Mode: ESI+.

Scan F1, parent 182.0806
91.0548:39[C7H7+ benzyl/tropylium] 92.0585:10 95.0482:31[C6H7O+ (*c1ccc(O)cc1)] 107.0477:11[C7H7O+ hydroxybenzyl] 118.0649:17[C8H8N+ loss of CH2O2 + H2O] 119.0489:85[C8H7O+ loss of CH5NO2] 120.0557:12 121.0615:12 123.0431:74[C7H7O2+ loss of C2H5NO] 134.9411:29 136.0753:100[C8H10NO+ tyrosine immonium] 137.0801:13 147.0449:29[C9H7O2+ loss of H2O + NH3] 165.0565:59[C9H9O3+ loss of NH3]
Which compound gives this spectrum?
Likely Tyrosine, NC(Cc1ccc(O)cc1)C(=O)O (C9H11NO3, [M+H]+). (p = 0.84). Retention time: 5.5 min.
Possible structures for C9H11NO3 [M+H]+ (probability): Tyrosine, NC(Cc1ccc(O)cc1)C(=O)O (0.84); other (0.16)

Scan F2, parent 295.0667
140.9231:7 146.9933:7 158.9445:11 159.0273:100[C5H4N4NaO+] 160.0286:11 208.9830:8 214.9157:13 216.9787:9 247.9077:7 251.9131:10 254.8736:7 258.9523:9 276.9097:8 292.9160:14
Identity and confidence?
Best ion formula, uncertain: C10H8N8NaO2+. Another ion of the same compound would help confirm this. (p = 0.58). Retention time: 6.2 min.

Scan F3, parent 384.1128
136.0623:22 162.0771:14 188.0548:23 192.0509:12 193.0547:11[C4H9N4O5+] 234.0578:19 243.8593:8 252.0739:100[C9H10N5O4+] 253.0737:26 290.8963:9 299.8989:12 321.3850:10 329.8907:9 384.1140:32[precursor]
Identity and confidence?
[M+H]+ of C14H17N5O8; best candidate, uncertain: S-N6-succinyladenosine, O=C(O)CC(Nc1ncnc2c1ncn2C1OC(CO)C(O)C1O)C(=O)O. (p = 0.60). Retention time: 13.2 min.
Possible structures for C14H17N5O8 [M+H]+ (probability): S-N6-succinyladenosine, O=C(O)CC(Nc1ncnc2c1ncn2C1OC(CO)C(O)C1O)C(=O)O (0.60); other (0.40)

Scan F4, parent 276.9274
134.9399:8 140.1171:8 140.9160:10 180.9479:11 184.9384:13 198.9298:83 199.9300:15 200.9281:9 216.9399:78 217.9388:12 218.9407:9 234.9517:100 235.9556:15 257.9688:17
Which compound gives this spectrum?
Reads as inorganic or metal-containing ion. (p = 0.80). Retention time: 13.7 min.

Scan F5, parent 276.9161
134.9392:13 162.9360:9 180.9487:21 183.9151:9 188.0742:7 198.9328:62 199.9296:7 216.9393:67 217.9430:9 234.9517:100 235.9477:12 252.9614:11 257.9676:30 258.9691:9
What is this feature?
Reads as inorganic or metal-containing ion. (p = 0.80). Retention time: 15.5 min.

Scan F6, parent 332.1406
189.0458:5[C10H6FN2O+] 191.0624:6[C10H8FN2O+] 203.0630:16 204.0692:21 205.0771:20 231.0566:17[C12H8FN2O2+] 231.0927:11 245.1108:80[C14H14FN2O+ loss of C3H5NO2] 246.1124:9 288.1519:33[C16H19FN3O+ loss of CO2] 289.1564:6 314.1315:31[C17H17FN3O2+ loss of H2O] 315.1331:6 332.1426:100[precursor]
Which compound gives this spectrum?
C17H19FN3O3+; most likely C17H18FN3O3 as [M+H]+. No structure assigned. (p = 0.80). Retention time: 16.7 min.

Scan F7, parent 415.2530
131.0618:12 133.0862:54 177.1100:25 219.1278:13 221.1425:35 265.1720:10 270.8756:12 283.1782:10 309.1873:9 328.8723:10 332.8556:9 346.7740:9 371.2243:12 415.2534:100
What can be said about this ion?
Best ion formula, uncertain: C18H39O10+. A better scan would help confirm this. Retention time: 17.0 min.

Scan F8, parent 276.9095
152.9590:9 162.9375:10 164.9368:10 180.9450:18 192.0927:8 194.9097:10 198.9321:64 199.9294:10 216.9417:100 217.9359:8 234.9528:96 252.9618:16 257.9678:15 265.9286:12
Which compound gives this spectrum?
Reads as inorganic or metal-containing ion. (p = 0.80). Retention time: 17.2 min.

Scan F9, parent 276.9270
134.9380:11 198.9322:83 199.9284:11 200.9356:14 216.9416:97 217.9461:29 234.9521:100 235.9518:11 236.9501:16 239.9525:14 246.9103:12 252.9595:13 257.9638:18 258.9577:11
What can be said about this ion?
Reads as inorganic or metal-containing ion. (p = 0.80). Retention time: 17.8 min.

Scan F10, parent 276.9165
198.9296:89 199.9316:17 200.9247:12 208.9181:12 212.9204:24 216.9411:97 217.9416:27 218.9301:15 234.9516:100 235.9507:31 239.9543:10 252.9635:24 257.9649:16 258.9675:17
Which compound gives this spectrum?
Reads as inorganic or metal-containing ion. (p = 0.80). Retention time: 18.4 min.

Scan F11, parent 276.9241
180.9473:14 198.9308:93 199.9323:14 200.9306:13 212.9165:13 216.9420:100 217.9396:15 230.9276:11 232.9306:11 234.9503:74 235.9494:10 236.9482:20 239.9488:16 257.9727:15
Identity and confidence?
Reads as inorganic or metal-containing ion. (p = 0.80). Retention time: 18.9 min.

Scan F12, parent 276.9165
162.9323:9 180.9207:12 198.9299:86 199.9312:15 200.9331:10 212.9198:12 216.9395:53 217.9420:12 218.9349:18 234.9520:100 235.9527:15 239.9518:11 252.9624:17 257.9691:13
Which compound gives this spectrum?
Reads as inorganic or metal-containing ion. (p = 0.80). Retention time: 21.0 min.

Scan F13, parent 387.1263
221.0391:13 282.8795:19 294.0934:17 295.0985:12 299.0771:15 300.0818:22[C20H14NS+ loss of C2H5N3O] 300.8919:14 301.0638:11 310.0669:21[C21H12NS+ loss of CH7N3O] 328.0759:41[C21H14NOS+ loss of CH5N3] 329.0851:19[C19H13N4S+ loss of C3H6O] 356.0853:100[C21H14N3OS+ loss of CH5N] 357.0906:26 387.1250:52[precursor]
What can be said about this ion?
[M+H]+ of C22H18N4OS; best candidate, uncertain: Axitinib, CNC(=O)c1ccccc1Sc1ccc2c(C=Cc3ccccn3)[nH]nc2c1. (p = 0.58). Retention time: 22.1 min.
Possible structures for C22H18N4OS [M+H]+ (probability): Axitinib, CNC(=O)c1ccccc1Sc1ccc2c(C=Cc3ccccn3)[nH]nc2c1 (0.58); other (0.42)

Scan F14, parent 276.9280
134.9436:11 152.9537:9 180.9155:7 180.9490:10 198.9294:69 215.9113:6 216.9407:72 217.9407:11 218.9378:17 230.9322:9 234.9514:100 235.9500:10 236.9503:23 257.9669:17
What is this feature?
Reads as inorganic or metal-containing ion. (p = 0.80). Retention time: 22.8 min.

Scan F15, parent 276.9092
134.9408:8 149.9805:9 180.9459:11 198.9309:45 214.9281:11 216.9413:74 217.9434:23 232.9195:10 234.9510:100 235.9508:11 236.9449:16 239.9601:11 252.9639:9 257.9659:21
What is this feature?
Reads as inorganic or metal-containing ion. (p = 0.80). Retention time: 23.6 min.

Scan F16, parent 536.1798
128.0518:20[C6H10NS+] 132.0797:9[C9H10N+] 143.0809:100[C6H11N2O2+] 147.0923:16[C9H11N2+] 160.0410:28 174.0571:16 189.0694:8 304.1082:9 333.0877:10 350.1164:50 351.1178:16 394.1032:26 395.1065:9 536.1775:10[precursor]
What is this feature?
[M+H]+ of C23H29N5O8S; a weak lead is CCN1CCN(C(=O)NC(C(=O)NC(C(=O)O)C2NC(C(=O)O)C(C)(C)S2)c2ccccc2)C(=O)C1=O or something close to it. (p = 0.66). Retention time: 24.3 min.
Possible structures for C23H29N5O8S [M+H]+ (probability): CCN1CCN(C(=O)NC(C(=O)NC(C(=O)O)C2NC(C(=O)O)C(C)(C)S2)c2ccccc2)C(=O)C1=O (0.66); other (0.34)

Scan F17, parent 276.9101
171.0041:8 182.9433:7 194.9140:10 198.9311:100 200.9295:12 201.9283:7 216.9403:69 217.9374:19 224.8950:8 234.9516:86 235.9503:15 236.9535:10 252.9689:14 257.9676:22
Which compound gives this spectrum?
Reads as inorganic or metal-containing ion. (p = 0.80). Retention time: 24.5 min.

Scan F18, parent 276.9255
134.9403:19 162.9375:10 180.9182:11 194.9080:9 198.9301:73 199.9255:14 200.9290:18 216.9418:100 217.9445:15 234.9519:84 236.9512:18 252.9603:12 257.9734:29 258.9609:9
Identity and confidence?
Reads as inorganic or metal-containing ion. (p = 0.80). Retention time: 25.2 min.

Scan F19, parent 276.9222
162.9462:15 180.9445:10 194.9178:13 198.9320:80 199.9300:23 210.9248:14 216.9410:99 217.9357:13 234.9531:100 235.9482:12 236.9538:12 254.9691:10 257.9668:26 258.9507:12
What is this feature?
Reads as inorganic or metal-containing ion. (p = 0.80). Retention time: 25.5 min.

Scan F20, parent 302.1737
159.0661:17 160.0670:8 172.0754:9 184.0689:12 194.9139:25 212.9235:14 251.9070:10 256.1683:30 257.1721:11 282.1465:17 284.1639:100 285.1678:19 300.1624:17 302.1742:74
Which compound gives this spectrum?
Best ion formula, uncertain: C18H24NO3+. Retention time: 26.0 min.

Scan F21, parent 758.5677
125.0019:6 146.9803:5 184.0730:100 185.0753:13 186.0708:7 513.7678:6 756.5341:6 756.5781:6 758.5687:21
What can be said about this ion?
C42H81NO8P+; most likely C42H80NO8P as [M+H]+. No structure assigned. Class: Glycerophospholipids. A better scan would help confirm this. (p = 0.71). Retention time: 36.9 min.

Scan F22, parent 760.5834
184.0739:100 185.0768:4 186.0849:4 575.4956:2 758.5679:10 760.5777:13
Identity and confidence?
Likely the lipid PC 34:2 (C42H80NO8P, [M+H]+). What was isolated is the M+2 isotope of that ion. (p = 0.83). Retention time: 39.5 min.

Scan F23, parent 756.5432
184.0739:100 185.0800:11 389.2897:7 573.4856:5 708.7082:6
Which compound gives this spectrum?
Tentatively the lipid PC 34:3 (C42H78NO8P, [M+H]+). (p = 0.67). Retention time: 39.6 min.

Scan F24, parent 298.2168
158.9270:4 159.0674:40 160.0726:7 172.0774:38[C11H10NO+] 173.0841:10 186.0921:5[C12H12NO+] 187.0885:4 194.9046:7 198.0947:4 200.1018:5 212.9180:4 214.9167:5 230.9277:5 298.2155:100[precursor]
What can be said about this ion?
C20H28NO+; most likely C20H27NO as [M+H]+. No structure assigned. A better scan would help confirm this. (p = 0.74). Retention time: 39.6 min.
Possible structures for C20H27NO [M+H]+ (probability): CCCCCCCCC=CCc1cc(=O)c2ccccc2[nH]1 (0.10); 2-undec-3-enyl-1H-quinolin-4-one, CCCCCCCC=CCCc1cc(=O)c2ccccc2[nH]1 (0.08); 2-[(Z)-undec-4-enyl]-1H-quinolin-4-one, CCCCCCC=CCCCc1cc(=O)c2ccccc2[nH]1 (0.03); other (0.79)

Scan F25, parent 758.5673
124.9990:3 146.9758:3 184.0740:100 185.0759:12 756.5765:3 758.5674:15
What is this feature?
Tentatively the lipid PC 34:2 (C42H80NO8P, [M+H]+). A better scan would help confirm this. (p = 0.67). Retention time: 40.3 min.

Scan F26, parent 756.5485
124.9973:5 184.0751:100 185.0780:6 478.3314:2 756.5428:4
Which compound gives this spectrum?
C42H79NO8P+; most likely C42H78NO8P as [M+H]+. No structure assigned. A better scan would help confirm this. (p = 0.87). Retention time: 40.9 min.

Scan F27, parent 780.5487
124.9997:9[C2H6O4P+] 146.9806:36 176.1471:11 184.0726:100 239.2734:9[C17H35+] 577.5121:14 597.4664:17 599.5261:15 600.4825:11 718.6531:8 723.4764:8 723.5286:11[C42H76O7P+ loss of C2H3NO] 776.5735:8 780.5593:45[precursor]
Identity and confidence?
C44H79NO8P+; most likely C44H78NO8P as [M+H]+. No structure assigned. (p = 0.84). Retention time: 42.1 min.

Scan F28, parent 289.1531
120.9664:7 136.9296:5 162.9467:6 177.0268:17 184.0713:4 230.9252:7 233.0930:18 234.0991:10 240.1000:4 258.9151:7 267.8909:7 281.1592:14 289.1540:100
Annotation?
C12H27NaO4P+; most likely C12H27O4P as [M+Na]+. No structure assigned. Retention time: 42.4 min.

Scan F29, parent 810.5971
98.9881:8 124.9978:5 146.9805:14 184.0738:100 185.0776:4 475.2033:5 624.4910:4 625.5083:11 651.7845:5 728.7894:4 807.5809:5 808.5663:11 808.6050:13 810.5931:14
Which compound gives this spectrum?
C46H85NO8P+; most likely C46H84NO8P as [M+H]+. No structure assigned. (p = 0.88). Retention time: 42.7 min.

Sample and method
Source: Homo sapiens
Mass spectrometer: maXis
Study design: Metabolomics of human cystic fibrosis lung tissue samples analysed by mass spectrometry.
This injection: material: lung tissue; clinical group: cystic fibrosis; method: maXis instrument
Study: CysticFibrosis LungTissue
Accession: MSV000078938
